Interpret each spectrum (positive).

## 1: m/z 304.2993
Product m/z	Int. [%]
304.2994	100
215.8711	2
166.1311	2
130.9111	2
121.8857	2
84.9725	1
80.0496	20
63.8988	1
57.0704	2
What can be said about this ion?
Composition C21H38N+; not identified further. Likely class: Pyridines and derivatives. This scan alone may not settle the call. (p = 0.98). It comes off at 5.7 min.
Peak assignments: m/z 304.2994 precursor; m/z 80.0496 C5H6N+; m/z 57.0704 C4H9+

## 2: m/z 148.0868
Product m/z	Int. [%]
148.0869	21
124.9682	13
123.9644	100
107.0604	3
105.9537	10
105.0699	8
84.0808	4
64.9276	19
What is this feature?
Best ion formula, uncertain: C8H10N3+. This scan alone may not settle the call. Much of the strong signal is not assigned to this ion. It comes off at 5.9 min.

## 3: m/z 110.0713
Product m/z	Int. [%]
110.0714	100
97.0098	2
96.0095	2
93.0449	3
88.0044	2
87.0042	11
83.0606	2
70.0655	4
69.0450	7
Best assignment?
Composition C5H8N3+; not identified further. It comes off at 5.9 min.

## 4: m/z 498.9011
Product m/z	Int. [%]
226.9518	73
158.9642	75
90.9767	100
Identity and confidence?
Likely salt cluster ion: C7H3O10F6Na6+. (p = 0.96). It comes off at 5.9 min.

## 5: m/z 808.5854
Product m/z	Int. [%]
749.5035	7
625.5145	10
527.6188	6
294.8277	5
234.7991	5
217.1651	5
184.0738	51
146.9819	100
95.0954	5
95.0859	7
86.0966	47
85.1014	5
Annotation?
Best ion formula, uncertain: C44H84NNaO8P+. Likely class: Glycerophospholipids. (p = 0.77). It comes off at 5.8 min.
Peak assignments: m/z 146.9819 C2H5NaO4P+; m/z 95.0859 C7H11+; m/z 86.0966 C5H12N+; m/z 85.1014 C6H13+

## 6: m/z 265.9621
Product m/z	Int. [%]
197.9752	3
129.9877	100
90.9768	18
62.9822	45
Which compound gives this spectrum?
Likely inorganic or metal-containing ion. (p = 0.80). It comes off at 5.7 min.

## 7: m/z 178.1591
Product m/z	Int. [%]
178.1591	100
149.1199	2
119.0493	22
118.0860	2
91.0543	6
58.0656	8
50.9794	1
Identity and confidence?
Best ion formula, uncertain: C12H20N+. It comes off at 5.8 min.

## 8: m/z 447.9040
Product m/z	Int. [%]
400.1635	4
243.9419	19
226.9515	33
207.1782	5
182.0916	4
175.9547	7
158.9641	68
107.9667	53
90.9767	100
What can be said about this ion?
Likely inorganic or metal-containing ion. (p = 0.80). It comes off at 5.8 min.

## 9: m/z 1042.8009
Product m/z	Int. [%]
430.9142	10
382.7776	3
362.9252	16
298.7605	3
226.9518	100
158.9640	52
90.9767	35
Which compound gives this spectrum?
Likely salt cluster ion: C15H11O26F6Na14+. (p = 0.90). It comes off at 5.8 min.

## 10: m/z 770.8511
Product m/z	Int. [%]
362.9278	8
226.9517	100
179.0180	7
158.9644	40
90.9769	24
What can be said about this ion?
Likely salt cluster ion: C11H11O22Na12+. This scan alone may not settle the call. (p = 0.83). It comes off at 5.5 min.

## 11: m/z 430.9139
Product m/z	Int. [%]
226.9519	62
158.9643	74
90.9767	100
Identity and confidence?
Likely salt cluster ion: C6H6O12Na7+. (p = 0.84). It comes off at 5.5 min.

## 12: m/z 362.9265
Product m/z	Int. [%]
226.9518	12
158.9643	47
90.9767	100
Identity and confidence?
Likely salt cluster ion: C5H5O10Na6+. (p = 0.94). It comes off at 5.8 min.

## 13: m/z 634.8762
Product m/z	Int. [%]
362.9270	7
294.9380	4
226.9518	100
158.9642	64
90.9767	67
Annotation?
Likely inorganic or metal-containing ion. (p = 0.80). It comes off at 5.8 min.

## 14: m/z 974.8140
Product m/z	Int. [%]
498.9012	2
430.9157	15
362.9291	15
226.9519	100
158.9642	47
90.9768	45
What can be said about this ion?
Likely salt cluster ion: C14H10O24F6Na13+. (p = 0.88). It comes off at 5.8 min.

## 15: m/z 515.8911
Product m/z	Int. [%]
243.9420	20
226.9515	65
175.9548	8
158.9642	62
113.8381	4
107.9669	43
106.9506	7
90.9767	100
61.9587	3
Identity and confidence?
Likely inorganic or metal-containing ion. (p = 0.80). It comes off at 5.9 min.

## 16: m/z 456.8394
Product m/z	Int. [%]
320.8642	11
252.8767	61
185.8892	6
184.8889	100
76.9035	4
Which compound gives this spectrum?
Likely inorganic or metal-containing ion. (p = 0.80). It comes off at 5.9 min.
